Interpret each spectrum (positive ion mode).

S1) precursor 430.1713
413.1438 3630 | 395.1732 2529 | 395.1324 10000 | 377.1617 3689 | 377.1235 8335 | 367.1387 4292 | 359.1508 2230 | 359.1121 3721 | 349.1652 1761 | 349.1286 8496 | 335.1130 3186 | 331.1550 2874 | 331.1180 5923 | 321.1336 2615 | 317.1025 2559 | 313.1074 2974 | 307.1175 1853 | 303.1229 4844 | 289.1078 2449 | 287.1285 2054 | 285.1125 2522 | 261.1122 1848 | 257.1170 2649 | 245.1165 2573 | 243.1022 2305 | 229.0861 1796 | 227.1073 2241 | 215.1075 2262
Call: Likely formula C19H24O10 ([M+NH4]+, ion C19H28NO10+). Estimated probability 0.97. Observed at 4.2 min.
Assigned peaks: 413.1438 = C19H25O10+; 377.1235 = C19H21O8+; 367.1387 = C18H23O8+; 359.1121 = C19H19O7+; 349.1286 = C18H21O7+; 335.1130 = C17H19O7+; 331.1180 = C18H19O6+; 321.1336 = C17H21O6+; 317.1025 = C17H17O6+; 313.1074 = C18H17O5+; 307.1175 = C16H19O6+; 303.1229 = C17H19O5+; 289.1078 = C16H17O5+; 287.1285 = C17H19O4+; 285.1125 = C17H17O4+; 261.1122 = C15H17O4+; 257.1170 = C16H17O3+; 245.1165 = C15H17O3+; 229.0861 = C14H13O3+; 227.1073 = C15H15O2+; 215.1075 = C14H15O2+

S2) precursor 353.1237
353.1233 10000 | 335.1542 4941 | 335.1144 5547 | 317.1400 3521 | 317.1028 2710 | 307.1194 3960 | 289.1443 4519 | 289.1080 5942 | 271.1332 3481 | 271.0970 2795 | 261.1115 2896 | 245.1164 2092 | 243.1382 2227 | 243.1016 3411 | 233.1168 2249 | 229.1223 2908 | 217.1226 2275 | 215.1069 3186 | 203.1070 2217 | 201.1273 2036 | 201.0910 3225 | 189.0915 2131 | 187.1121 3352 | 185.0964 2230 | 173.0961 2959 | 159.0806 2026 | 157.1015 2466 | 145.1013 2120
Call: Likely formula C17H20O8 ([M+H]+, ion C17H21O8+). Estimated probability 0.89. Observed at 4.2 min.
Assigned peaks: 353.1233 = precursor; 317.1028 = C17H17O6+; 289.1080 = C16H17O5+; 271.0970 = C16H15O4+; 261.1115 = C15H17O4+; 245.1164 = C15H17O3+; 243.1016 = C15H15O3+; 233.1168 = C14H17O3+; 229.1223 = C15H17O2+; 217.1226 = C14H17O2+; 215.1069 = C14H15O2+; 203.1070 = C13H15O2+; 201.1273 = C14H17O+; 201.0910 = C13H13O2+; 189.0915 = C12H13O2+; 187.1121 = C13H15O+; 185.0964 = C13H13O+; 173.0961 = C12H13O+; 159.0806 = C11H11O+; 157.1015 = C12H13+; 145.1013 = C11H13+

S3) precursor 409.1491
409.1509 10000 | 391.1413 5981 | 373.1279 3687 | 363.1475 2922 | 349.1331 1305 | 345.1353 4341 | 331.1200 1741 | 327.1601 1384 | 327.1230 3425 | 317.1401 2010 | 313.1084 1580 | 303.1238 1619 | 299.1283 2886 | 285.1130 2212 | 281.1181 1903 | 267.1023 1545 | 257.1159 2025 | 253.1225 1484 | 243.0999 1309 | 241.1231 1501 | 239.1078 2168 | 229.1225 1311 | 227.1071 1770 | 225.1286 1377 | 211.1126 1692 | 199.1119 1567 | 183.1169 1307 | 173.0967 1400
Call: The ion is C20H25O9+. Estimated probability 1.00. Observed at 4.2 min.
Assigned peaks: 409.1509 = precursor; 373.1279 = C20H21O7+; 327.1230 = C19H19O5+; 303.1238 = C17H19O5+; 299.1283 = C18H19O4+; 285.1130 = C17H17O4+; 281.1181 = C18H17O3+; 267.1023 = C17H15O3+; 253.1225 = C17H17O2+; 241.1231 = C16H17O2+; 239.1078 = C16H15O2+; 229.1225 = C15H17O2+; 227.1071 = C15H15O2+; 211.1126 = C15H15O+; 199.1119 = C14H15O+; 183.1169 = C14H15+; 173.0967 = C12H13O+

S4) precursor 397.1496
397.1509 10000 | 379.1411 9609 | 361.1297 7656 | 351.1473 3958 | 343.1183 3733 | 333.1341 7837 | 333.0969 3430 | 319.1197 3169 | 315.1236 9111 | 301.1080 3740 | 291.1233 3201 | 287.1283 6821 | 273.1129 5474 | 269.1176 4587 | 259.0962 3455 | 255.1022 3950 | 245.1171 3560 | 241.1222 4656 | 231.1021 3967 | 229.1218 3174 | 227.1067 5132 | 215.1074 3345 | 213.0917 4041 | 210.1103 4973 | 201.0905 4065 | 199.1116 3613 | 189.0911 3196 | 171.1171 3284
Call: Likely formula C19H24O9 ([M+H]+, ion C19H25O9+). Estimated probability 0.97. Observed at 4.1 min.
Assigned peaks: 397.1509 = precursor; 361.1297 = C19H21O7+; 343.1183 = C19H19O6+; 333.1341 = C18H21O6+; 333.0969 = C17H17O7+; 315.1236 = C18H19O5+; 301.1080 = C17H17O5+; 291.1233 = C16H19O5+; 287.1283 = C17H19O4+; 273.1129 = C16H17O4+; 269.1176 = C17H17O3+; 259.0962 = C15H15O4+; 255.1022 = C16H15O3+; 245.1171 = C15H17O3+; 241.1222 = C16H17O2+; 231.1021 = C14H15O3+; 229.1218 = C15H17O2+; 227.1067 = C15H15O2+; 215.1074 = C14H15O2+; 213.0917 = C14H13O2+; 201.0905 = C13H13O2+; 199.1116 = C14H15O+; 189.0911 = C12H13O2+; 171.1171 = C13H15+

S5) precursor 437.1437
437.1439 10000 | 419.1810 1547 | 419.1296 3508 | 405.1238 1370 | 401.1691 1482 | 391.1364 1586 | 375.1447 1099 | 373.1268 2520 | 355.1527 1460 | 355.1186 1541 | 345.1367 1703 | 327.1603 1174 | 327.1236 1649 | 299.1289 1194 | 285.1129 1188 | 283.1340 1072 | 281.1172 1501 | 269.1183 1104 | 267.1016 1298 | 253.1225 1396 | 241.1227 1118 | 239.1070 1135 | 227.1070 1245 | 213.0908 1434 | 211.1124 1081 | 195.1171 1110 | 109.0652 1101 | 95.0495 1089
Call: Tentative composition C21H25O10+. This scan alone may not settle the call. Estimated probability 0.87. Observed at 4.2 min.
Assigned peaks: 437.1439 = precursor; 375.1447 = C20H23O7+; 355.1186 = C20H19O6+; 327.1236 = C19H19O5+; 299.1289 = C18H19O4+; 285.1129 = C17H17O4+; 283.1340 = C18H19O3+; 281.1172 = C18H17O3+; 269.1183 = C17H17O3+; 267.1016 = C17H15O3+; 253.1225 = C17H17O2+; 241.1227 = C16H17O2+; 239.1070 = C16H15O2+; 227.1070 = C15H15O2+; 213.0908 = C14H13O2+; 211.1124 = C15H15O+; 195.1171 = C15H15+; 109.0652 = C7H9O+; 95.0495 = C6H7O+

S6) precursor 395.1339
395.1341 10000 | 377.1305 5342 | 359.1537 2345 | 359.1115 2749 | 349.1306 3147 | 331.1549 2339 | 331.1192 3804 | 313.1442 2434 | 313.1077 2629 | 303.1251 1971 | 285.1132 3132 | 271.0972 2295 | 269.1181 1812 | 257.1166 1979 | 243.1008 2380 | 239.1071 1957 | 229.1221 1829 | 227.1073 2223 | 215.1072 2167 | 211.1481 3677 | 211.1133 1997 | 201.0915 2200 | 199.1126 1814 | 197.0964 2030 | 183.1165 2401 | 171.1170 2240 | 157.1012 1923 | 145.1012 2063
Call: Likely formula C19H22O9 ([M+H]+, ion C19H23O9+). Estimated probability 0.88. Observed at 4.1 min.
Assigned peaks: 395.1341 = precursor; 359.1115 = C19H19O7+; 313.1077 = C18H17O5+; 285.1132 = C17H17O4+; 271.0972 = C16H15O4+; 269.1181 = C17H17O3+; 257.1166 = C16H17O3+; 243.1008 = C15H15O3+; 239.1071 = C16H15O2+; 229.1221 = C15H17O2+; 227.1073 = C15H15O2+; 215.1072 = C14H15O2+; 211.1481 = C16H19+; 201.0915 = C13H13O2+; 199.1126 = C14H15O+; 197.0964 = C14H13O+; 183.1165 = C14H15+; 171.1170 = C13H15+; 157.1012 = C12H13+; 145.1012 = C11H13+

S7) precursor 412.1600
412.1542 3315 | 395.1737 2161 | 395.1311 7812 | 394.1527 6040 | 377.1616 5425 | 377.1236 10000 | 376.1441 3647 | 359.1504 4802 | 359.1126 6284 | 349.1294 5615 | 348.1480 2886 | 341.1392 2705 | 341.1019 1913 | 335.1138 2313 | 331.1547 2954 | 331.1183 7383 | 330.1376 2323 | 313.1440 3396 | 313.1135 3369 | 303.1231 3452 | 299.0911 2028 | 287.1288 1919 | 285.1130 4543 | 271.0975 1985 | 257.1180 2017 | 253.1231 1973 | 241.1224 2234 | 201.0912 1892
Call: Tentative composition C19H26NO9+. Another ion of the same compound would help confirm this. Estimated probability 0.88. Observed at 4.1 min.
Assigned peaks: 377.1236 = C19H21O8+; 359.1126 = C19H19O7+; 349.1294 = C18H21O7+; 341.1019 = C19H17O6+; 335.1138 = C17H19O7+; 331.1183 = C18H19O6+; 303.1231 = C17H19O5+; 299.0911 = C17H15O5+; 287.1288 = C17H19O4+; 285.1130 = C17H17O4+; 271.0975 = C16H15O4+; 257.1180 = C16H17O3+; 253.1231 = C17H17O2+; 241.1224 = C16H17O2+; 201.0912 = C13H13O2+

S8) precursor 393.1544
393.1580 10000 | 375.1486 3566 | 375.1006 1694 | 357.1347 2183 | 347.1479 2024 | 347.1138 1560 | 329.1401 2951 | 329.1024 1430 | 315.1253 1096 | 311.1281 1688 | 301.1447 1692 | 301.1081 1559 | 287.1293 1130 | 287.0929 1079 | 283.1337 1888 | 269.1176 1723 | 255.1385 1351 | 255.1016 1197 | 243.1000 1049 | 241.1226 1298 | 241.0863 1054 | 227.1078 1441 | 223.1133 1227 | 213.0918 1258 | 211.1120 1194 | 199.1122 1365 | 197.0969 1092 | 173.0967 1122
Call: Losses from the precursor: 2 H2O to 357.1347, C2H6O to 347.1138, C6H12O6 to 213.0918. Observed at 4.2 min.

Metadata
Source given for the study: environmental samples
MS platform: Q Exactive
Preparation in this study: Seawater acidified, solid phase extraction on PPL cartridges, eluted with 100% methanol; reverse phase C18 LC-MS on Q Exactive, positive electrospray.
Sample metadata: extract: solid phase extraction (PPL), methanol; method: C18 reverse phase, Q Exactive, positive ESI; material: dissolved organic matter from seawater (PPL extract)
Title: Lab ETNP 2017 and 2018
